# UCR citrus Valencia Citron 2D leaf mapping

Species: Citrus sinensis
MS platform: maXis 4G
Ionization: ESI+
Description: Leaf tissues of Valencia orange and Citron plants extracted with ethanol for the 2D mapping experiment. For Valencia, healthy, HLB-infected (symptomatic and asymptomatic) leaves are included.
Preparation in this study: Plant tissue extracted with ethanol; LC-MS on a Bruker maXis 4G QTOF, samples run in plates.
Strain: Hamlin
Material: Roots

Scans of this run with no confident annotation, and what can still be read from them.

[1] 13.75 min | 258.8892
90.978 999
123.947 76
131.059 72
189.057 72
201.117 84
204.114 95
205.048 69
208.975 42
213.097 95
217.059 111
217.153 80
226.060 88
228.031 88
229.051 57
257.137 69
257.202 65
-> Reads as inorganic or metal-containing ion. This scan alone may not settle the call.

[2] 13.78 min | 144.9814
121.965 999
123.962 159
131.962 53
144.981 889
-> Reads as inorganic or metal-containing ion.

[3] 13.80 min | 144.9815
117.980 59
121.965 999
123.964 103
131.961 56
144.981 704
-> Reads as inorganic or metal-containing ion.

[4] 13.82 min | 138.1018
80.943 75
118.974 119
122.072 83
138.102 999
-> Tentative composition C7H12N3+. This scan alone may not settle the call.

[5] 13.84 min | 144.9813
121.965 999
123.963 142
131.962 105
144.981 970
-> Reads as inorganic or metal-containing ion.

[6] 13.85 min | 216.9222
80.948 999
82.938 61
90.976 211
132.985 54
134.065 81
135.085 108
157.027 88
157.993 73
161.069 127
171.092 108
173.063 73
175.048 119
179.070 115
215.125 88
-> Tentative composition C5H4Cl3O3+. This scan alone may not settle the call. Some main peaks are unassigned, so the spectrum may be mixed.

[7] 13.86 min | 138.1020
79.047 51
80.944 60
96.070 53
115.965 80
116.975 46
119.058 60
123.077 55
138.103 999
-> Tentative composition C7H12N3+. This scan alone may not settle the call.

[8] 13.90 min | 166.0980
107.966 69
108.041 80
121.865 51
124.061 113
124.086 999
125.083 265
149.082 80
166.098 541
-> Likely formula C8H11N3O ([M+H]+, ion C8H12N3O+).
Candidates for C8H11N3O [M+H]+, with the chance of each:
- 0.06 N-(2,4-diaminophenyl)acetamide, CC(=O)Nc1ccc(N)cc1N
- 0.05 CC(=O)Nc1ccc(C)c(N)n1 (in silico)
- 0.04 CC(=O)Nc1nc(N)ccc1C (in silico)
- 0.04 CC(=O)Nc1cc(C)cc(N)n1 (in silico)
- 0.81 none of these
Peak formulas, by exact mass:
- 166.098: C8H12N3O+ precursor
- 124.086: C6H10N3+ (C2H2O lost)

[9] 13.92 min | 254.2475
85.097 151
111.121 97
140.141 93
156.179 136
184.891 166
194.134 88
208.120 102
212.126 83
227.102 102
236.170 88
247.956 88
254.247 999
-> Tentative composition C16H32NO+. This scan alone may not settle the call.

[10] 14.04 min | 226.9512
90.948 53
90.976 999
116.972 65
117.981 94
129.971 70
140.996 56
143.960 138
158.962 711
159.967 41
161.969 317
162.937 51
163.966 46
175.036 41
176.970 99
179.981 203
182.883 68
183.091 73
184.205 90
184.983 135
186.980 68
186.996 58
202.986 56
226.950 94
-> Reads as inorganic or metal-containing ion.

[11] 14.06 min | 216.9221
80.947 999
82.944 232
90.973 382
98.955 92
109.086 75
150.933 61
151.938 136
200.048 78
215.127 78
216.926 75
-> Likely salt cluster ion: C2O2ClF3Na3+.

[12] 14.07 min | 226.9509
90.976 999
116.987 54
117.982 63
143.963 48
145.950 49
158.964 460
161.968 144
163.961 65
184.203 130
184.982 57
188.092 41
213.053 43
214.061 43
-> Reads as inorganic or metal-containing ion.

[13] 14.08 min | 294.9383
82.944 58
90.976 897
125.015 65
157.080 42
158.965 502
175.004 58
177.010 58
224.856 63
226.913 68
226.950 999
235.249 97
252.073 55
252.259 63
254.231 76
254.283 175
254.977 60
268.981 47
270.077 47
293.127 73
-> Reads as inorganic or metal-containing ion.

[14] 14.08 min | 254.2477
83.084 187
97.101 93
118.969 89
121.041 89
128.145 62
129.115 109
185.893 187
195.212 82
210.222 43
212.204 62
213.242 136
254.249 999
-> Tentative composition C16H32NO+.

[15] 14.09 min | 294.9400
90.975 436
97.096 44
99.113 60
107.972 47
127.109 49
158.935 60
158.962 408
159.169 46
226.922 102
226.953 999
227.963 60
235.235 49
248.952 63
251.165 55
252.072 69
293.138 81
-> Reads as inorganic or metal-containing ion.

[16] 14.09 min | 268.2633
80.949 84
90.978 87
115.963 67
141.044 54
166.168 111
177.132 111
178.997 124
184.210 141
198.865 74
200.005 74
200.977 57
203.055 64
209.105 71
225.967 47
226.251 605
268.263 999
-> Composition C17H34NO+; not identified further. This scan alone may not settle the call.

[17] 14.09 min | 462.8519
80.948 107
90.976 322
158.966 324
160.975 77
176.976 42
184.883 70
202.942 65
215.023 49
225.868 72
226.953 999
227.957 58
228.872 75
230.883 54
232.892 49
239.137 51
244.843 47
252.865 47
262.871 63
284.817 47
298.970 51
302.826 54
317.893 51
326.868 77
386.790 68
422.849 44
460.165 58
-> Reads as inorganic or metal-containing ion. This scan alone may not settle the call.

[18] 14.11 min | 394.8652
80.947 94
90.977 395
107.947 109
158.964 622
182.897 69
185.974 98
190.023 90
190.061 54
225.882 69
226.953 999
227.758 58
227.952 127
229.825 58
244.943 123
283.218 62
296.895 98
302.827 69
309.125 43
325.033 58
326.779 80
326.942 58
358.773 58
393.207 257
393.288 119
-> Reads as inorganic or metal-containing ion.

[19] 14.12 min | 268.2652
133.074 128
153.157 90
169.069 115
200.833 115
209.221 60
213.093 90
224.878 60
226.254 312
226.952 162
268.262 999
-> Composition C17H34NO+; not identified further. This scan alone may not settle the call.
